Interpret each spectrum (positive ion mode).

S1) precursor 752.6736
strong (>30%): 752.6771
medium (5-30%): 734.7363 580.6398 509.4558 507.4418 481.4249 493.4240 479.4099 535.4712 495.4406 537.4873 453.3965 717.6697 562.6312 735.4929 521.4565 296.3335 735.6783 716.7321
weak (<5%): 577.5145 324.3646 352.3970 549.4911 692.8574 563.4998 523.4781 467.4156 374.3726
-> The ion is C46H90NO6+. Likely class: Glycerolipids. Retention 583 s.

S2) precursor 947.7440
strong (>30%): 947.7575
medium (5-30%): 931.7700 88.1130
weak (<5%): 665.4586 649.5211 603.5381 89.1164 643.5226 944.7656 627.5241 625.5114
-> The ion is C59H104KO6+. Another ion of the same compound would help confirm this. Retention 635 s.

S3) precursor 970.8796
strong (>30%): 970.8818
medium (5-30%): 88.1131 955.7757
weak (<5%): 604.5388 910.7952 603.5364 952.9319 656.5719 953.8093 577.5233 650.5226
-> Ion formula probably C62H116NO6+. Retention 632 s.

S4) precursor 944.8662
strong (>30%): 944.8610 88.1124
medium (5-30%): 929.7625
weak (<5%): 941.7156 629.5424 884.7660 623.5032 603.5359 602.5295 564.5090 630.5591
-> Ion formula probably C60H114NO6+. This scan alone may not settle the call. Retention 627 s.

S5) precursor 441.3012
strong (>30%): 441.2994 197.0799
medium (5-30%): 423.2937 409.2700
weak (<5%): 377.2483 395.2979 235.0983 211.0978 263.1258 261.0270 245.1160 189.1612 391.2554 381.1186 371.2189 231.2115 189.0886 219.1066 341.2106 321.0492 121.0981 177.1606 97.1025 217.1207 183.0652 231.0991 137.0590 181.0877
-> Ion formula probably C28H41O4+. Retention 600 s.

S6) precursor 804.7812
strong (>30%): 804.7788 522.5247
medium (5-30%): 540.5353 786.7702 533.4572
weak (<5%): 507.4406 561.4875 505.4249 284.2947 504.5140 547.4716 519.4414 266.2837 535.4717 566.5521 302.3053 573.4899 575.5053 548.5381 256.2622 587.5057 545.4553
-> Mass differences fit H2O to 786.7702. Ion formula probably C52H102NO4+. Retention 585 s.
Possible structures for C52H101NO4 [M+H]+ (probability): CCCCCCCCC=CCCCCCCCC(=O)OCC(NC(=O)CCCCCCCCCCCCCCC)C(O)CCCCCCCCCCCCCCC (in silico), p=14%; other, p=86%

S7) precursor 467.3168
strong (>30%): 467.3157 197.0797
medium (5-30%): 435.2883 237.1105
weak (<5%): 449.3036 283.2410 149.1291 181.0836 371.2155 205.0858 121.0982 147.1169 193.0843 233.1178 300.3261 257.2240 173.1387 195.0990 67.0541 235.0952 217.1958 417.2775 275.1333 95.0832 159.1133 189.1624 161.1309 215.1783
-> Mass differences fit H2O to 449.3036, CH4O to 435.2883. Ion formula probably C30H43O4+. This scan alone may not settle the call. Retention 600 s.

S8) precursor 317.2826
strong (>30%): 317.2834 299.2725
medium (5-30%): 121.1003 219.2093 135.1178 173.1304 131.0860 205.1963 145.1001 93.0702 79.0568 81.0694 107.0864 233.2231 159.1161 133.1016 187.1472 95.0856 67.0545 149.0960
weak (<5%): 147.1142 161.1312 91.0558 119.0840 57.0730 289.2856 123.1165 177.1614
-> Mass differences fit H2O to 299.2725. Ion C22H37O+, likely [M+H-H2O]+ of C22H38O2; structure open. Retention 646 s.

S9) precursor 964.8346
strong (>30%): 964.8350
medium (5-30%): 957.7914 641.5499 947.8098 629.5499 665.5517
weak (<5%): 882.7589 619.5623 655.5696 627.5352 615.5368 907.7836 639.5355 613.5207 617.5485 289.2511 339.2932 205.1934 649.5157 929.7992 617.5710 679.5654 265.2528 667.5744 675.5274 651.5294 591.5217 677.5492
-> Mass differences fit NH3 to 947.8098. Fragment formulas: 947.8098 C62H107O6+, 641.5499 C42H73O4+. Ion formula probably C62H110NO6+. Likely class: Glycerolipids. Retention 635 s.

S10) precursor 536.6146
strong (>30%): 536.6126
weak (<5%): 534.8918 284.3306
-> The ion is C37H78N+. This scan alone may not settle the call. Retention 625 s.

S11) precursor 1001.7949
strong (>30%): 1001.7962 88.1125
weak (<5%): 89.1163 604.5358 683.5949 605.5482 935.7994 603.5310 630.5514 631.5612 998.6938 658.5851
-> Ion formula probably C63H110KO6+. Another ion of the same compound would help confirm this. Retention 650 s.

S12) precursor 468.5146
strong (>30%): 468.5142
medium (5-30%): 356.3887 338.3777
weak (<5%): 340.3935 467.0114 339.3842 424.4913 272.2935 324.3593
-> Assigned ions: 356.3887 C23H50NO+, 340.3935 C23H50N+, 338.3777 C23H48N+. Ion C31H66NO+, likely [M]+ of C31H66NO; structure open. Retention 601 s.

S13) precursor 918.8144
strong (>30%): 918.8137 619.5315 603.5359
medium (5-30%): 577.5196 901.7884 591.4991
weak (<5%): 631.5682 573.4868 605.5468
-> Ion formula probably C57H108NO7+. Retention 589 s.

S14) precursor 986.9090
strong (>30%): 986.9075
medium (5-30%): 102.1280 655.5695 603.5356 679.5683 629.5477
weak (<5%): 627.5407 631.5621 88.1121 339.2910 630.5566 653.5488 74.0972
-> Fragments: 631.5621 C41H75O4+, 629.5477 C41H73O4+, 603.5356 C39H71O4+. Ion formula probably C63H120NO6+. Retention 640 s.

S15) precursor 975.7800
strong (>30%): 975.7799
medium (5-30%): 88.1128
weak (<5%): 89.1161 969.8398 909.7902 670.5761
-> The ion is C61H108KO6+. Another ion of the same compound would help confirm this. Retention 647 s.

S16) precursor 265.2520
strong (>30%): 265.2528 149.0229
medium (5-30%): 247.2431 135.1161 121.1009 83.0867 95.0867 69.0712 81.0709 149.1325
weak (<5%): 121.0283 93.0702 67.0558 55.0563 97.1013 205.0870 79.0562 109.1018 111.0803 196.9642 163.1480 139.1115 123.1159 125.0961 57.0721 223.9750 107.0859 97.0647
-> Fragment formulas: 247.2431 C18H31+, 149.1325 C11H17+, 135.1161 C10H15+, 121.1009 C9H13+, 93.0702 C7H9+, 81.0709 C6H9+. The ion is C18H33O+. Retention 638 s.

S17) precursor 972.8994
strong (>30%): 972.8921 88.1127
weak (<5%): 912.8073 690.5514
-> Ion formula probably C62H118NO6+. Retention 640 s.

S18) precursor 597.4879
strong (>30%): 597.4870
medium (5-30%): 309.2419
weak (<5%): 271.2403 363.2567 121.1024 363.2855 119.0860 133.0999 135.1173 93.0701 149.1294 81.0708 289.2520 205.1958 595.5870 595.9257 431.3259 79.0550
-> Assigned ions: 309.2419 C19H33O3+, 271.2403 C20H31+, 135.1173 C10H15+, 133.0999 C10H13+, 119.0860 C9H11+, 93.0701 C7H9+. Ion formula probably C39H65O4+. Retention 615 s.

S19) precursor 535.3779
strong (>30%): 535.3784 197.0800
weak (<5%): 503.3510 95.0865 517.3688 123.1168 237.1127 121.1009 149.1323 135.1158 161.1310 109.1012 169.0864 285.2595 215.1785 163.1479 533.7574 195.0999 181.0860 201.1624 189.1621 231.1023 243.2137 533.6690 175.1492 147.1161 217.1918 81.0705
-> Ion formula probably C35H51O4+. Retention 598 s.

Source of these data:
Sample origin: Homo sapiens
Strain: Huh7 Lok cell line
Time: 24 h
Treatment: oleic acid
Method: QTOF positive mode
Genotype: PPP1R3B overexpression
Material: cells
Dose: 200 uM
Medium: delipidated serum DMEM
Dataset: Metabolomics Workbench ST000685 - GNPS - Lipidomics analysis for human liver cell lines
